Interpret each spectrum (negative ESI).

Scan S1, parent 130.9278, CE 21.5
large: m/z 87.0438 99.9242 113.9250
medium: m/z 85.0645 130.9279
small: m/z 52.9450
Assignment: Likely inorganic or metal-containing ion. The spectrum may be mixed. tR 0.2 min.

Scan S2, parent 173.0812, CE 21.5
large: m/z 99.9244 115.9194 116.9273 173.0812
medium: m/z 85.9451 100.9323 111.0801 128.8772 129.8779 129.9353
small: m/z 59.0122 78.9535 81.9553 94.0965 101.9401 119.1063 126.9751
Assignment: Likely inorganic or metal-containing ion. The spectrum may be mixed. tR 0.2 min.

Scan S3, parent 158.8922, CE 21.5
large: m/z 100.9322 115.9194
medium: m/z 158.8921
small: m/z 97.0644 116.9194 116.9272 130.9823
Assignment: Likely inorganic or metal-containing ion. The spectrum may be mixed. tR 0.2 min.

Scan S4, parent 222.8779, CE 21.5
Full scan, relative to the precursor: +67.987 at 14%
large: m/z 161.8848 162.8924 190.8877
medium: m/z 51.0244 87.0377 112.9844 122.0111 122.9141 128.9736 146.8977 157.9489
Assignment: Likely inorganic or metal-containing ion. tR 0.2 min.

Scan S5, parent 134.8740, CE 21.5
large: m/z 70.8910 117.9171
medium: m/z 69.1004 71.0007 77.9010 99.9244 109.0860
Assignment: Likely inorganic or metal-containing ion. The spectrum may be mixed. tR 0.2 min.

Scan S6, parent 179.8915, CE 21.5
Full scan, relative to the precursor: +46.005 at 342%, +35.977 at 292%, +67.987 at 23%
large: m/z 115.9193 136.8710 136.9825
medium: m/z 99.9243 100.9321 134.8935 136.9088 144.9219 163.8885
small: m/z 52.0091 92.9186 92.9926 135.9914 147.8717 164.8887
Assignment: Likely inorganic or metal-containing ion. tR 0.2 min.

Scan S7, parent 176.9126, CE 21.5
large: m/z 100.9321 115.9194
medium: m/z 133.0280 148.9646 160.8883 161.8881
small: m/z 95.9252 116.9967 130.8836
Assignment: Likely inorganic or metal-containing ion. A better scan would help confirm this. tR 0.2 min.

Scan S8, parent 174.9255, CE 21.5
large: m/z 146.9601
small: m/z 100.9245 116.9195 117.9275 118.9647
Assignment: Likely inorganic or metal-containing ion. The spectrum may be mixed. tR 0.2 min.

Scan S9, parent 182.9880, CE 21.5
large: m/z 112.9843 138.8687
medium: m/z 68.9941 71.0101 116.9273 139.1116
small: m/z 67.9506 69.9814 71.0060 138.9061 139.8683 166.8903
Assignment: Likely inorganic or metal-containing ion. The spectrum may be mixed. tR 0.2 min.

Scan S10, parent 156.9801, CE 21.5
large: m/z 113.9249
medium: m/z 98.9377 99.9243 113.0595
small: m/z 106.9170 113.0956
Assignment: Likely inorganic or metal-containing ion. The spectrum may be mixed. tR 0.2 min.

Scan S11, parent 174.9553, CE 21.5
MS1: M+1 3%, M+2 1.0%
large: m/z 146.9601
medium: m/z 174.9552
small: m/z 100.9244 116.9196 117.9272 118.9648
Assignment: Likely inorganic or metal-containing ion. tR 0.2 min.

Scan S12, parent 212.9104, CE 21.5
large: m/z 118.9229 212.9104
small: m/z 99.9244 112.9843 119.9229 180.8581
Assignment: Likely inorganic or metal-containing ion. tR 0.2 min.

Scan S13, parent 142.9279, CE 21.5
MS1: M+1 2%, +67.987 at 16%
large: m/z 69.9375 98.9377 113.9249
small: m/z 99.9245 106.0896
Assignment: Likely inorganic or metal-containing ion. tR 0.2 min.

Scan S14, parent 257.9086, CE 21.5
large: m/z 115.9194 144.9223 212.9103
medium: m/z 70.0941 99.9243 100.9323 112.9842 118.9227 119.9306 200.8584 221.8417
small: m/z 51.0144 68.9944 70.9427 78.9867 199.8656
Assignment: Likely inorganic or metal-containing ion. tR 0.2 min.

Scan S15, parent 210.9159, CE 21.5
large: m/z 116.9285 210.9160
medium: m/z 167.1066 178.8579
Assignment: Likely inorganic or metal-containing ion. tR 0.2 min.

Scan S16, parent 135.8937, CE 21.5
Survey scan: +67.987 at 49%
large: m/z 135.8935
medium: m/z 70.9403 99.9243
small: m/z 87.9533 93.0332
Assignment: Likely inorganic or metal-containing ion. tR 0.3 min.

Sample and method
Sample origin: Solanum lycopersicum
Acquired on: Thermo Q Exactive Plus Orbitrap
Run details: extract: isopropanol/chloroform/methanol lipid extraction; method: C30 reversed phase, negative mode; treatment: hypoxia (48 h waterlogging); strain: Moneymaker; material: roots; chromatography: Reversed phase; Thermo Accucore C30 (150 x 2.1mm,2.6um)
Project: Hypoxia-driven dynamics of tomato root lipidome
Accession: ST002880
